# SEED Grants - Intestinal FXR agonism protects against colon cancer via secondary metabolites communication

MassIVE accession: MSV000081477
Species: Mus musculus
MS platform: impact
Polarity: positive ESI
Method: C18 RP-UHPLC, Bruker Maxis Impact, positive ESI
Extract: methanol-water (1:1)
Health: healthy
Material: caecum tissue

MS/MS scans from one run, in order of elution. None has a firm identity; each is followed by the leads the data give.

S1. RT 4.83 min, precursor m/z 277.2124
79.056	15
91.053	27
93.069	48	C7H9+ loss of C9H21NaO2
95.086	12	C7H11+ loss of C9H19NaO2
105.070	28	C8H9+ loss of C8H21NaO2
107.086	50	C8H11+ loss of C8H19NaO2
119.087	18
121.100	35
131.083	20
133.100	20
135.115	100
149.131	41
159.115	14
219.051	12
Tentative composition C16H30NaO2+. (p = 0.72)

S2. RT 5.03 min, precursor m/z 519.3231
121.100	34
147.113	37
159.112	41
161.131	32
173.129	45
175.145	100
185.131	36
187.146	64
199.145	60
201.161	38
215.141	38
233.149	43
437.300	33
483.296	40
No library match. No confident formula. By mass alone: 147.113 C6H15N2O2+.

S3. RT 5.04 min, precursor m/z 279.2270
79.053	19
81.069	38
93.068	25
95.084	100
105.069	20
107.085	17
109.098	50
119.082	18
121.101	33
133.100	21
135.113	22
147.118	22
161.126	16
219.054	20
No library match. No confident formula. By mass alone: 135.113 C5H15N2O2+.

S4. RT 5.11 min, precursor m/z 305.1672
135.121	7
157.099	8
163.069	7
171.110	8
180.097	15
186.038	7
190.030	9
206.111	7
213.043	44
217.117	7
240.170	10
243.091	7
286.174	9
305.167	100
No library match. No confident formula.

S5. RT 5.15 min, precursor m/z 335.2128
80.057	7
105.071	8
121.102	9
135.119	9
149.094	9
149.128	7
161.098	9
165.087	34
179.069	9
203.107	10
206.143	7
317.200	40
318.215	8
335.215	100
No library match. No confident formula. By mass alone: 149.128 C6H17N2O2+, 121.102 C9H13+, 105.071 C8H9+.

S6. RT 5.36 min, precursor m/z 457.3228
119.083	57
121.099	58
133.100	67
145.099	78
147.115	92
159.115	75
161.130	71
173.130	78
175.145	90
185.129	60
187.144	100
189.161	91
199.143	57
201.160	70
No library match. No confident formula.

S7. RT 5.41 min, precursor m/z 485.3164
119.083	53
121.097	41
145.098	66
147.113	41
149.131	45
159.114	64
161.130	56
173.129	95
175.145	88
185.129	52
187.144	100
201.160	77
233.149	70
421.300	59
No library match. No confident formula. Precursor loses CH2O2 + H2O to 421.300. By mass alone: 147.113 C6H15N2O2+, 121.097 C4H13N2O2+.

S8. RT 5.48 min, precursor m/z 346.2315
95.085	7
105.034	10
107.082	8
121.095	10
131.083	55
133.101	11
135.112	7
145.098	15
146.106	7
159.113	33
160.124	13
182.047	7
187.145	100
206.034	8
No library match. No confident formula. By mass alone: 135.112 C5H15N2O2+, 133.101 C10H13+, 107.082 C3H11N2O2+.
